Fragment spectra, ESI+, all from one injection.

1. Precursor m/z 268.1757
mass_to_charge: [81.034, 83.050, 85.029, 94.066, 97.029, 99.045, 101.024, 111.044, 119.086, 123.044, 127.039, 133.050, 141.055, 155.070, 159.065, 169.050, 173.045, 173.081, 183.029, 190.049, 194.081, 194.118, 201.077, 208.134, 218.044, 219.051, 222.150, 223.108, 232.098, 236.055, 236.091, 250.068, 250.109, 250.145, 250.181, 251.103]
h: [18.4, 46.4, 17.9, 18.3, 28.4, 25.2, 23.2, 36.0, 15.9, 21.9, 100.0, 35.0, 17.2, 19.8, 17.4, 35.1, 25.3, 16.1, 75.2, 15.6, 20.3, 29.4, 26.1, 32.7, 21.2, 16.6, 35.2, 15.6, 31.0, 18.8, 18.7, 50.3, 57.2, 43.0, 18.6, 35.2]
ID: Best ion formula, uncertain: C11H26NO6+. The call may need more than this one scan. RT = 79 s

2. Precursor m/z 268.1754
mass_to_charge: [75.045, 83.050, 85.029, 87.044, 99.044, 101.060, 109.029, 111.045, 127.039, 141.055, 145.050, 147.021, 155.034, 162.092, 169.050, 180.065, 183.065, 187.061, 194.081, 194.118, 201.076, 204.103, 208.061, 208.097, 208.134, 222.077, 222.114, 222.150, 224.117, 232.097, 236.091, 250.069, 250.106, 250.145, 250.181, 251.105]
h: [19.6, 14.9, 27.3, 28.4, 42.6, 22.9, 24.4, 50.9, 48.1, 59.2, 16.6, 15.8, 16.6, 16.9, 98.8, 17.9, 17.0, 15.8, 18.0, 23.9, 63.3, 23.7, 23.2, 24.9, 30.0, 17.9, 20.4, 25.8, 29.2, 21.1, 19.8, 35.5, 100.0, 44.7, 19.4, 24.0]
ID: Best ion formula, uncertain: C11H26NO6+. The call may need more than this one scan. RT = 120 s

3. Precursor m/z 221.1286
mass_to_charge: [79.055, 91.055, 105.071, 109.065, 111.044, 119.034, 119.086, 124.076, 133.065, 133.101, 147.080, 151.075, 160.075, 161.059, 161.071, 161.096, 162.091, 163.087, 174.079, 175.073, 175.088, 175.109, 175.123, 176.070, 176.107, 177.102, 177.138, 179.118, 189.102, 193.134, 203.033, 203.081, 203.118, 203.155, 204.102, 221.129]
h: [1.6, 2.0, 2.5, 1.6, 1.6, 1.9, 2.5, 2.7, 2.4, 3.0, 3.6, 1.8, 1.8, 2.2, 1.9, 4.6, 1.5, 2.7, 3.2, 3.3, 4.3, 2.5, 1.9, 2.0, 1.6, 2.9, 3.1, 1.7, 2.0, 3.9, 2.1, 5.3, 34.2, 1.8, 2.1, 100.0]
annotation: ["C6H7+", "C7H7+", "C8H9+", "C7H9O+", "C6H7O2+", null, "C9H11+", "C7H10NO+ (loss of C5H7NO)", "C9H9O+ (loss of C3H8N2O)", "C10H13+ (loss of C2H4N2O2)", "C10H11O+ (loss of C2H6N2O)", "C9H11O2+ (loss of C3H6N2)", "C10H10NO+ (loss of C2H7NO)", "C10H9O2+ (loss of C2H8N2)", "C9H9N2O+ (loss of C3H8O)", "C11H13O+ (loss of CH4N2O)", "C10H12NO+ (loss of C2H5NO)", "C9H11N2O+ (loss of C3H6O)", null, null, "C10H11N2O+ (loss of C2H6O)", null, "C11H15N2+ (loss of CH2O2)", "C10H10NO2+ (loss of C2H7N)", "C11H14NO+ (loss of CH3NO)", "C10H13N2O+ (loss of C2H4O)", null, "C10H15N2O+ (loss of C2H2O)", "C11H13N2O+ (loss of CH4O)", "C11H17N2O+ (loss of CO)", null, null, "C12H15N2O+ (loss of H2O)", null, "C12H14NO2+ (loss of NH3)", "precursor"]
ID: Likely formula C12H16N2O2 ([M+H]+, ion C12H17N2O2+). (p = 0.83). RT = 195 s

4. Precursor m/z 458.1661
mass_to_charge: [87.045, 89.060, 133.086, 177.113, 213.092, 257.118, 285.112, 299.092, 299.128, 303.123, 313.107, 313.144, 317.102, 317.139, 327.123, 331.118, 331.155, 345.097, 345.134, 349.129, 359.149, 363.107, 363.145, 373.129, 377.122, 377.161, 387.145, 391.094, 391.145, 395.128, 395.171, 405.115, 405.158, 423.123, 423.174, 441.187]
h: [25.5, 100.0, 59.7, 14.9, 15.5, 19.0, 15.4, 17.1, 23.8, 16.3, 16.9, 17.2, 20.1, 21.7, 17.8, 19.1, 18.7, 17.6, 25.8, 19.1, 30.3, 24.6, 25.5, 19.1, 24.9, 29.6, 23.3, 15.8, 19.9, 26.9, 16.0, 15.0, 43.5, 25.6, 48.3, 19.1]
annotation: ["C4H7O2+", "C4H9O2+", "C6H13O3+", "C8H17O4+", "C14H13O2+", "C16H17O3+", "C17H17O4+", "C17H15O5+", "C18H19O4+", "C17H19O5+", "C18H17O5+", "C19H21O4+", "C17H17O6+", "C18H21O5+", "C19H19O5+", "C18H19O6+", "C19H23O5+", "C18H17O7+", "C19H21O6+", "C18H21O7+", null, null, "C19H23O7+ (loss of CH5NO4)", null, null, null, null, null, null, null, null, null, null, null, null, null]
ID: Best ion formula, uncertain: C20H28NO11+. (p = 0.84). RT = 289 s

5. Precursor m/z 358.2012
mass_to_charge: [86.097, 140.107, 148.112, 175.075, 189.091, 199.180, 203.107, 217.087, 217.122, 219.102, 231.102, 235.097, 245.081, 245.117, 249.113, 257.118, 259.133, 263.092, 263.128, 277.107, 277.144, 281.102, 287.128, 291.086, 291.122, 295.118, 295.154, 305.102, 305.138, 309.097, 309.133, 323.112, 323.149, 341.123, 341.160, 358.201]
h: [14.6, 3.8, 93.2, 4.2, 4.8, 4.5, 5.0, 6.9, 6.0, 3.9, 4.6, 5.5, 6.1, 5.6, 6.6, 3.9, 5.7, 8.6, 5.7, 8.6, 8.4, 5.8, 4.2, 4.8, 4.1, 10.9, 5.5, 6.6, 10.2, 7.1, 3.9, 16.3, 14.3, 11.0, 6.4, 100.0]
annotation: [null, null, null, "C11H11O2+", "C12H13O2+", null, "C13H15O2+", "C13H13O3+", "C14H17O2+", "C13H15O3+", "C14H15O3+", "C13H15O4+", "C14H13O4+", "C15H17O3+", "C14H17O4+", "C16H17O3+", "C16H19O3+ (loss of C5H9NO)", null, "C15H19O4+ (loss of C6H9N)", null, "C16H21O4+ (loss of C5H7N)", null, "C17H19O4+ (loss of C4H9N)", null, null, null, null, null, null, null, null, null, null, null, null, "precursor"]
ID: Best ion formula, uncertain: C21H28NO4+. The call may need more than this one scan. (p = 0.76). RT = 310 s

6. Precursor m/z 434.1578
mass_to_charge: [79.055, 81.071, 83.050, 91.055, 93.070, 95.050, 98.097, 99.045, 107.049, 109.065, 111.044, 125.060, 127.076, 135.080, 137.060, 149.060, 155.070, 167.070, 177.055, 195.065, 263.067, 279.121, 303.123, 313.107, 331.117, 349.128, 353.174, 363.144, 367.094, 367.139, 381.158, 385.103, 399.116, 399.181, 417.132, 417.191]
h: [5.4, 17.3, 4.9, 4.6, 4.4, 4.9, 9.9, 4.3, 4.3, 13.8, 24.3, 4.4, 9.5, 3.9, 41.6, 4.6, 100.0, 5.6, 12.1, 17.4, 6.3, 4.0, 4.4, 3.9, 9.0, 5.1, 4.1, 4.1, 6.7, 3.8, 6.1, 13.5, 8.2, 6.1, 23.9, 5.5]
annotation: ["C6H7+", "C6H9+", "C5H7O+", "C7H7+", "C7H9+", "C6H7O+", null, "C5H7O2+", "C7H7O+", "C7H9O+", "C6H7O2+", "C7H9O2+", "C7H11O2+", null, "C8H9O2+", "C9H9O2+", "C8H11O3+", "C9H11O3+", "C10H9O3+", "C10H11O4+", null, null, "C17H19O5+", null, "C12H24ClO8+", null, null, null, "C18H20ClO6+ (loss of CH9NO2)", null, null, null, null, null, "C19H26ClO8+ (loss of NH3)", null]
ID: Likely formula C19H25ClO8 ([M+NH4]+, ion C19H29ClNO8+). (p = 0.90). RT = 418 s

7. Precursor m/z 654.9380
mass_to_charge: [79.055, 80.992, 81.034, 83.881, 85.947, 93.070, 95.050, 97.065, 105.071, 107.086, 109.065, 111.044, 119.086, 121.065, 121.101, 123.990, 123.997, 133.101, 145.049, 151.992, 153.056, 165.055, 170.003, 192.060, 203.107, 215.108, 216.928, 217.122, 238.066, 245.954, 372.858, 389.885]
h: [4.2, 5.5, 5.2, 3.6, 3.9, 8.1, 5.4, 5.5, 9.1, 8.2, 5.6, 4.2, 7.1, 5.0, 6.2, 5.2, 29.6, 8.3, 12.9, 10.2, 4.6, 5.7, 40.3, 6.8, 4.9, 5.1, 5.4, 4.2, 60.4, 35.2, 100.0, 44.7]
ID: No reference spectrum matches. No formula scored well. Low-mass fragments fit 133.101 C10H13+, 121.101 C9H13+, 121.065 C8H9O+, 119.086 C9H11+, 109.065 C7H9O+, 107.086 C8H11+, 105.071 C8H9+, 95.050 C6H7O+, 93.070 C7H9+, 81.034 C5H5O+. RT = 486 s

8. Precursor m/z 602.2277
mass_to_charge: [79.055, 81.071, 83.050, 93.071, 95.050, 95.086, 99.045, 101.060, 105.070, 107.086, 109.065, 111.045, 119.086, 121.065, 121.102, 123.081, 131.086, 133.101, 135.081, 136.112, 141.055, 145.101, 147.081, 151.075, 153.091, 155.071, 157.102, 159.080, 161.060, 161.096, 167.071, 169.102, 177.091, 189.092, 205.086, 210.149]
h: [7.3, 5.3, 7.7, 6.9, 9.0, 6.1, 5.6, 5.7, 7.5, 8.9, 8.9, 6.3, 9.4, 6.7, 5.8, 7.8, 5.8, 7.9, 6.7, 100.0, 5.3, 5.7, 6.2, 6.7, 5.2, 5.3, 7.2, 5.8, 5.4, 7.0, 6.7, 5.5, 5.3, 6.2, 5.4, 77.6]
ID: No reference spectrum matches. Formula candidates: C23H40NO17+ (score 0.51, explains 100%). Assuming C23H40NO17+: fragment formulas: 210.149 C12H20NO2+, 205.086 C12H13O3+, 189.092 C12H13O2+, 177.091 C11H13O2+, 169.102 C13H13+, 167.071 C9H11O3+, 161.096 C11H13O+, 161.060 C10H9O2+, 159.080 C11H11O+, 157.102 C12H13+, 155.071 C8H11O3+, 153.091 C9H13O2+, 151.075 C9H11O2+, 147.081 C10H11O+, 145.101 C11H13+, 141.055 C7H9O3+, 136.112 C9H14N+, 135.081 C9H11O+, 133.101 C10H13+, 131.086 C10H11+, 123.081 C8H11O+, 121.102 C9H13+, 121.065 C8H9O+, 119.086 C9H11+, 111.045 C6H7O2+, 109.065 C7H9O+, 107.086 C8H11+, 105.070 C8H9+, 101.060 C5H9O2+, 99.045 C5H7O2+, 95.086 C7H11+, 95.050 C6H7O+, 93.071 C7H9+, 83.050 C5H7O+, 81.071 C6H9+, 79.055 C6H7+. RT = 496 s

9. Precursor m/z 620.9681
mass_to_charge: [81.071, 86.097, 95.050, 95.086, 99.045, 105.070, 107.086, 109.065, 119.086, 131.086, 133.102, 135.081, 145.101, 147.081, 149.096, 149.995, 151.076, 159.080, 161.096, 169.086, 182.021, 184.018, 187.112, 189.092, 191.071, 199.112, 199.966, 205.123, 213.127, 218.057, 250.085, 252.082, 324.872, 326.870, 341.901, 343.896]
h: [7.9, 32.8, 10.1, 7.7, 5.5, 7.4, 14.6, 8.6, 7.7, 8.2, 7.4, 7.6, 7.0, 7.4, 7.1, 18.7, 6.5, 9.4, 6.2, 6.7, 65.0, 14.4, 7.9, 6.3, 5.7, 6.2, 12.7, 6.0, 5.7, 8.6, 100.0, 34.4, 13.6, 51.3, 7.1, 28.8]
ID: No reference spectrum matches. No formula scored well. Low-mass fragments fit 151.076 C9H11O2+, 149.096 C10H13O+, 145.101 C11H13+, 133.102 C10H13+, 131.086 C10H11+, 119.086 C9H11+, 109.065 C7H9O+, 107.086 C8H11+, 105.070 C8H9+, 99.045 C5H7O2+, 95.086 C7H11+, 95.050 C6H7O+, 86.097 C5H12N+, 81.071 C6H9+. Commonly read as 86.097 (leucine or isoleucine immonium), though other structures fit. RT = 520 s

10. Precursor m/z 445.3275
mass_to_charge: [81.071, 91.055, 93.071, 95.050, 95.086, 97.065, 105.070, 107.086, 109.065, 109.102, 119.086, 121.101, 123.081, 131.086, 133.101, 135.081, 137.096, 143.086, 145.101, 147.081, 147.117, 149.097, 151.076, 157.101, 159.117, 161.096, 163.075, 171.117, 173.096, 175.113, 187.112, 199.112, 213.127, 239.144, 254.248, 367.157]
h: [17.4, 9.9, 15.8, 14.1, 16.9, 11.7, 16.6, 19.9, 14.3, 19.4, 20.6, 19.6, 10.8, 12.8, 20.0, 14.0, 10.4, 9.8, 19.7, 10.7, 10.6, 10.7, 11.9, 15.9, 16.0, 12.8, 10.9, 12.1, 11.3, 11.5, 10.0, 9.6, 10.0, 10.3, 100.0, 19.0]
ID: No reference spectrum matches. Formula candidates: C23H45N2O6+ (score 0.69, explains 95%). Top candidate: [M+H]+ of C23H44N2O6. Assuming C23H45N2O6+: assigned ions: 254.248 C16H32NO+, 239.144 C17H19O+, 213.127 C15H17O+, 199.112 C14H15O+, 187.112 C13H15O+, 175.113 C12H15O+, 173.096 C12H13O+, 171.117 C13H15+, 163.075 C10H11O2+, 161.096 C11H13O+, 159.117 C12H15+, 157.101 C12H13+, 151.076 C9H11O2+, 149.097 C10H13O+, 147.117 C11H15+, 147.081 C10H11O+, 145.101 C11H13+, 143.086 C11H11+, 137.096 C9H13O+, 135.081 C9H11O+, 133.101 C10H13+, 131.086 C10H11+, 123.081 C8H11O+, 121.101 C9H13+, 119.086 C9H11+, 109.102 C8H13+, 109.065 C7H9O+, 107.086 C8H11+, 105.070 C8H9+, 97.065 C6H9O+, 95.086 C7H11+, 95.050 C6H7O+, 93.071 C7H9+, 91.055 C7H7+, 81.071 C6H9+. RT = 587 s

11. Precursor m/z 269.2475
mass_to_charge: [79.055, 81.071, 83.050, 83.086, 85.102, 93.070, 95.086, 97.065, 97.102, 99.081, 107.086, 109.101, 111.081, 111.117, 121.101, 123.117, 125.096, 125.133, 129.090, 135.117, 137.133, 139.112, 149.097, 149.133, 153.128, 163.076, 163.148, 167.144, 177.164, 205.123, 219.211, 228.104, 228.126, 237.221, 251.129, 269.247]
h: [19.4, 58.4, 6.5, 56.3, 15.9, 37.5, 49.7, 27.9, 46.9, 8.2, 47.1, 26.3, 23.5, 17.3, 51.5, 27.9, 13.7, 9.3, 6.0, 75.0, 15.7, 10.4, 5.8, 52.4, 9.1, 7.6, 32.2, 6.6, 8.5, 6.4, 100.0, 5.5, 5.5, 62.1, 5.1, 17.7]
annotation: ["C6H7+", "C6H9+", "C5H7O+", "C6H11+", "C6H13+", "C7H9+", "C7H11+", "C6H9O+", "C7H13+", "C6H11O+", "C8H11+", "C8H13+", "C7H11O+", "C8H15+", "C9H13+", "C9H15+", "C8H13O+", "C9H17+", "C7H13O2+", "C10H15+", "C10H17+", "C9H15O+", null, null, "C10H17O+", null, null, "C11H19O+", null, null, "C16H27+ (loss of CH6O2)", null, null, "C16H29O+ (loss of CH4O)", null, "precursor"]
ID: The ion is C17H33O2+. (p = 1.00). RT = 695 s

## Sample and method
Source given for the study: environmental samples
Instrument: Q Exactive
Preparation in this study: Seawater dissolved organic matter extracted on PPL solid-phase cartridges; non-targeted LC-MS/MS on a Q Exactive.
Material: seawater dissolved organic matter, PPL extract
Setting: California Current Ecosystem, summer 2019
Extract: PPL solid-phase extraction
Project: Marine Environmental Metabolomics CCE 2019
